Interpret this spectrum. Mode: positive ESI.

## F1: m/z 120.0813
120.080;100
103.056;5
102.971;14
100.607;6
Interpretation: Tentative composition C8H10N+. May be an in-source fragment. Retention 0.6 min.

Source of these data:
Species: Homo sapiens
Mass spectrometer: maXis
Title: DrugMetabolism
Tags: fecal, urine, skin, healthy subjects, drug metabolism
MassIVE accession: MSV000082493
